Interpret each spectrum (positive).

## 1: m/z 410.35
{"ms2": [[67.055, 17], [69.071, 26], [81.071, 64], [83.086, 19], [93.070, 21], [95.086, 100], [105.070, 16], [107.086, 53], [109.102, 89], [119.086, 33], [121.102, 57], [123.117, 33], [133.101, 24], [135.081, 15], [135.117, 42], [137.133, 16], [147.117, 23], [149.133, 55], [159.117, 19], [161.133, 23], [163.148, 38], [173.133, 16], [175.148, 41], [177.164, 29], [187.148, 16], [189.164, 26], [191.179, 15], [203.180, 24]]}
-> Ion formula probably C29H45O+. The selected precursor is its M+1 isotope peak. Confidence 0.88. Retention time: 7.8 min.

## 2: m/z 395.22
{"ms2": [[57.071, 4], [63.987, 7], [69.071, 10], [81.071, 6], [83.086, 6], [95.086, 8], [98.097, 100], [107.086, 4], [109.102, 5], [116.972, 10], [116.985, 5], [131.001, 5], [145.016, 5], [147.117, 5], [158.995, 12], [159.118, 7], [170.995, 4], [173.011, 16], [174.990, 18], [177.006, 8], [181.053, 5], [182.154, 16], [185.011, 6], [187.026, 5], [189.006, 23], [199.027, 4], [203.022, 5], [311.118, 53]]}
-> Fragments with one fitting formula: 159.118 C12H15+, 98.097 C6H12N+, 95.086 C7H11+, 83.086 C6H11+, 81.071 C6H9+, 69.071 C5H9+. Retention time: 7.8 min.

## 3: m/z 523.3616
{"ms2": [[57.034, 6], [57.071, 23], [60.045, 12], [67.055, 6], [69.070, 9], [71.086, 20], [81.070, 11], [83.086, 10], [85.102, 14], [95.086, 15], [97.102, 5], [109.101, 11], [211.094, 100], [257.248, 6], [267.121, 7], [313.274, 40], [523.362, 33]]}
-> Fragments with one fitting formula: 109.101 C8H13+, 97.102 C7H13+, 95.086 C7H11+, 85.102 C6H13+, 83.086 C6H11+, 81.070 C6H9+, 71.086 C5H11+, 69.070 C5H9+, 67.055 C5H7+, 60.045 C2H6NO+, 57.071 C4H9+, 57.034 C3H5O+. Retention time: 7.8 min.

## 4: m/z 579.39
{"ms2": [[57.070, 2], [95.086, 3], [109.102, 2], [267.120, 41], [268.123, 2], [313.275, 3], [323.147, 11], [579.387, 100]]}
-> Fragments with one fitting formula: 109.102 C8H13+, 95.086 C7H11+, 57.070 C4H9+. Retention time: 7.8 min.

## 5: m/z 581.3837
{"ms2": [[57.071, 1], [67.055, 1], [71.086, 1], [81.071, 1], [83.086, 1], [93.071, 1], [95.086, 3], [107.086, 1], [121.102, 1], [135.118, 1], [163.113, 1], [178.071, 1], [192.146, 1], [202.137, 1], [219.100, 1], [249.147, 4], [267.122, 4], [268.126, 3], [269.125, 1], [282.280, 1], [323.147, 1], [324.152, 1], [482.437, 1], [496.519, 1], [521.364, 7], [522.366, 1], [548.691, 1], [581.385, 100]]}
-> Ion C31H56NaO8+, likely [M+Na]+ of C31H56O8; structure open. The selected precursor is its M+2 isotope peak. Confidence 0.70. Retention time: 7.8 min.

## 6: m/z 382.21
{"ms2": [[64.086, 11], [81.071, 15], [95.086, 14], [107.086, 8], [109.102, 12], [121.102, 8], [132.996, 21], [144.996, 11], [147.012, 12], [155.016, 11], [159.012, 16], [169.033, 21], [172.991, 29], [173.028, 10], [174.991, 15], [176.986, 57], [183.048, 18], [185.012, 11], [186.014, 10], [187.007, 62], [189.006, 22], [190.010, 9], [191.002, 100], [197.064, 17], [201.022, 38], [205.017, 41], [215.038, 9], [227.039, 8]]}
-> Likely calcium adduct ion: CaC13H34N4O6+. Confidence 0.57. Retention time: 7.8 min.

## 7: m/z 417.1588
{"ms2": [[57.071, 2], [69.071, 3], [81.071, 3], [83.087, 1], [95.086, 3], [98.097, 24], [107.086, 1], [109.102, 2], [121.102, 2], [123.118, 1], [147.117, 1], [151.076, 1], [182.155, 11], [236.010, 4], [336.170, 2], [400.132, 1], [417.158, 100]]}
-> Fragments with one fitting formula: 109.102 C8H13+, 98.097 C6H12N+, 95.086 C7H11+, 81.071 C6H9+, 69.071 C5H9+, 57.071 C4H9+. Retention time: 7.8 min.

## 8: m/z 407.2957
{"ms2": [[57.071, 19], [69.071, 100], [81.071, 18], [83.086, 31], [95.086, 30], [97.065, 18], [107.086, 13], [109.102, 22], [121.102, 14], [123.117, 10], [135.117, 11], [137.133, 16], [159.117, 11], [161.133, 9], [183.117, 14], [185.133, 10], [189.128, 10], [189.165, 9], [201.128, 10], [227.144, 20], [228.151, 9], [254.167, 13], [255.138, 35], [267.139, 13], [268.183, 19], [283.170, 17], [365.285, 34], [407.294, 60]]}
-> Fragments with one fitting formula: 161.133 C12H17+, 159.117 C12H15+, 137.133 C10H17+, 123.117 C9H15+, 109.102 C8H13+, 107.086 C8H11+, 97.065 C6H9O+, 95.086 C7H11+, 83.086 C6H11+, 81.071 C6H9+, 69.071 C5H9+, 57.071 C4H9+. Retention time: 7.8 min.

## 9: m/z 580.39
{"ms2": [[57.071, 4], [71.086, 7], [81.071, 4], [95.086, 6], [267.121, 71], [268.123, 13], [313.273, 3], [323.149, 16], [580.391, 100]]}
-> Ion formula probably C31H56NaO8+. Retention time: 7.8 min.

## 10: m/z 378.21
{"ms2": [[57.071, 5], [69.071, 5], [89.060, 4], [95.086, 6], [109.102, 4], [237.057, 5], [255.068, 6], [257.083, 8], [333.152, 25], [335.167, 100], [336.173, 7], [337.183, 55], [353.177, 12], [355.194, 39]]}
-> Fragments with one fitting formula: 95.086 C7H11+, 69.071 C5H9+. Retention time: 7.8 min.

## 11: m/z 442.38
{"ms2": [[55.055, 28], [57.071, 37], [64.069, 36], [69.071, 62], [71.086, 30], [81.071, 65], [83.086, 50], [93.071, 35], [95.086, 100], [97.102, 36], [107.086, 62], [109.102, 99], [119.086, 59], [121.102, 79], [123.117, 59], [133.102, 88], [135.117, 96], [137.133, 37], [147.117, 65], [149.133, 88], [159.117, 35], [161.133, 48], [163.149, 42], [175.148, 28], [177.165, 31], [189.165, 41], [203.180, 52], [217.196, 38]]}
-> Fragments with one fitting formula: 163.149 C12H19+, 161.133 C12H17+, 159.117 C12H15+, 149.133 C11H17+, 147.117 C11H15+, 137.133 C10H17+, 123.117 C9H15+, 119.086 C9H11+, 109.102 C8H13+, 107.086 C8H11+, 97.102 C7H13+, 95.086 C7H11+, 93.071 C7H9+, 83.086 C6H11+, 81.071 C6H9+, 71.086 C5H11+, 69.071 C5H9+, 57.071 C4H9+, 55.055 C4H7+. Retention time: 7.8 min.

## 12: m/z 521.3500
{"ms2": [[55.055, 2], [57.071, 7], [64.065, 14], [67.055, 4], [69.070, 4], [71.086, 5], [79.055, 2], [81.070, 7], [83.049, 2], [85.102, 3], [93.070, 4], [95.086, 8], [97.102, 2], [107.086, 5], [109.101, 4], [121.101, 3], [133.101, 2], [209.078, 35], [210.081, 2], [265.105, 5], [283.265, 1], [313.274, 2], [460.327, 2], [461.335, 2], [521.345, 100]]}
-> Fragments with one fitting formula: 109.101 C8H13+, 107.086 C8H11+, 97.102 C7H13+, 95.086 C7H11+, 93.070 C7H9+, 85.102 C6H13+, 83.049 C5H7O+, 81.070 C6H9+, 79.055 C6H7+, 71.086 C5H11+, 69.070 C5H9+, 67.055 C5H7+, 57.071 C4H9+, 55.055 C4H7+. Retention time: 7.9 min.

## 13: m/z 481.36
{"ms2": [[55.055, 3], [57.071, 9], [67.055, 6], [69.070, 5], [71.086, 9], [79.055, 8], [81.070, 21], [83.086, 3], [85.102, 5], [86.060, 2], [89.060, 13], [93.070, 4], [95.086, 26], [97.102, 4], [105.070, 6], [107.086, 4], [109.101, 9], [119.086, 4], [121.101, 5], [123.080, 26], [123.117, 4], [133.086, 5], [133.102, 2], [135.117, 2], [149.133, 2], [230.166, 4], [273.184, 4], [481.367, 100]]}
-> Fragments with one fitting formula: 149.133 C11H17+, 123.117 C9H15+, 119.086 C9H11+, 109.101 C8H13+, 107.086 C8H11+, 105.070 C8H9+, 97.102 C7H13+, 95.086 C7H11+, 93.070 C7H9+, 89.060 C4H9O2+, 86.060 C4H8NO+, 85.102 C6H13+, 83.086 C6H11+, 81.070 C6H9+, 79.055 C6H7+, 71.086 C5H11+, 69.070 C5H9+, 67.055 C5H7+, 57.071 C4H9+, 55.055 C4H7+. Possible markers: 89.060 (polyethylene glycol unit). Retention time: 7.9 min.

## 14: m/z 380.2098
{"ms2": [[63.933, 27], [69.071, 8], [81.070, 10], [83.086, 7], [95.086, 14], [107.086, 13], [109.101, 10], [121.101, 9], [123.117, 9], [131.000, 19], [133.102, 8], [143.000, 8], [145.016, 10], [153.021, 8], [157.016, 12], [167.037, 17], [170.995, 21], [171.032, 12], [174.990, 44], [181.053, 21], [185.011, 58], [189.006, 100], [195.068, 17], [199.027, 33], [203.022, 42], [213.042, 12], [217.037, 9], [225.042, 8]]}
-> Likely metal adduct ion. Confidence 0.54. Retention time: 7.9 min.

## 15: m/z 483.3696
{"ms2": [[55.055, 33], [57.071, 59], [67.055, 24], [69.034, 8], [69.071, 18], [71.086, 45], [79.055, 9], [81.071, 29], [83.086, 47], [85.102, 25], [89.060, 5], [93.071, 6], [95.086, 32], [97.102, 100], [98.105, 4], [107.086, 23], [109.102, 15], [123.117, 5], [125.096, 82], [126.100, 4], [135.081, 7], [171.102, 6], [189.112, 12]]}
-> Fragments with one fitting formula: 171.102 C9H15O3+, 135.081 C9H11O+, 125.096 C8H13O+, 109.102 C8H13+, 107.086 C8H11+, 97.102 C7H13+, 95.086 C7H11+, 93.071 C7H9+, 89.060 C4H9O2+, 85.102 C6H13+, 83.086 C6H11+, 81.071 C6H9+, 79.055 C6H7+, 71.086 C5H11+, 69.071 C5H9+, 69.034 C4H5O+, 67.055 C5H7+, 57.071 C4H9+, 55.055 C4H7+. Retention time: 7.9 min.

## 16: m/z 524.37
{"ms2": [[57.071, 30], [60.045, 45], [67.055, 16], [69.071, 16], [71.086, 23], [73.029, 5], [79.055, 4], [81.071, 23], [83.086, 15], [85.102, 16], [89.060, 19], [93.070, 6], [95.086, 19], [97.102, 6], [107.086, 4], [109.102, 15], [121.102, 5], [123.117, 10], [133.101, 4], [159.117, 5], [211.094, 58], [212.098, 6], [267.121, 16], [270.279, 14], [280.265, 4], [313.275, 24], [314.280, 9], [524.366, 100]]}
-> Fragments with one fitting formula: 159.117 C12H15+, 123.117 C9H15+, 109.102 C8H13+, 107.086 C8H11+, 97.102 C7H13+, 95.086 C7H11+, 93.070 C7H9+, 89.060 C4H9O2+, 85.102 C6H13+, 83.086 C6H11+, 81.071 C6H9+, 79.055 C6H7+, 73.029 C3H5O2+, 71.086 C5H11+, 69.071 C5H9+, 67.055 C5H7+, 60.045 C2H6NO+, 57.071 C4H9+. Possible markers: 89.060 (polyethylene glycol unit). Retention time: 7.9 min.

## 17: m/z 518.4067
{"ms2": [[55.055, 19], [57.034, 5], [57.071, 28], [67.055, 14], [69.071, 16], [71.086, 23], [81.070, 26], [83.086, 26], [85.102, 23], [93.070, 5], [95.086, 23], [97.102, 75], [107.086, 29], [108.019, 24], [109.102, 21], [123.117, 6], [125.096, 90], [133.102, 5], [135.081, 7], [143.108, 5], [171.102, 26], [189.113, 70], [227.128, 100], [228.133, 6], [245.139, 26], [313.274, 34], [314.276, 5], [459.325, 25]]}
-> Fragments with one fitting formula: 171.102 C9H15O3+, 143.108 C8H15O2+, 135.081 C9H11O+, 125.096 C8H13O+, 123.117 C9H15+, 109.102 C8H13+, 107.086 C8H11+, 97.102 C7H13+, 95.086 C7H11+, 93.070 C7H9+, 85.102 C6H13+, 83.086 C6H11+, 81.070 C6H9+, 71.086 C5H11+, 69.071 C5H9+, 67.055 C5H7+, 57.071 C4H9+, 57.034 C3H5O+, 55.055 C4H7+. Retention time: 7.9 min.

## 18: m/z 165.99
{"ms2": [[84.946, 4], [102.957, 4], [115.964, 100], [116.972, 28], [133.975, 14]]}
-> Likely inorganic or metal-containing ion. Confidence 0.80. Retention time: 7.9 min.

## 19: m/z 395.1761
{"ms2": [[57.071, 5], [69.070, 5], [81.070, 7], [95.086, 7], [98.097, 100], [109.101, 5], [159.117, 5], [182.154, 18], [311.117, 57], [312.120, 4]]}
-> Fragments with one fitting formula: 109.101 C8H13+, 98.097 C6H12N+, 95.086 C7H11+, 81.070 C6H9+. Retention time: 7.9 min.

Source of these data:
Species: Euphorbiaceae
MS platform: Q-Exactive Plus
Preparation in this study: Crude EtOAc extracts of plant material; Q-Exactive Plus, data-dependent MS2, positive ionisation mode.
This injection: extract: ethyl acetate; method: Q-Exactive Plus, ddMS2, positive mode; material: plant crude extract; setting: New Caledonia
Project: New Caledonian Euphorbiaceae part1
MassIVE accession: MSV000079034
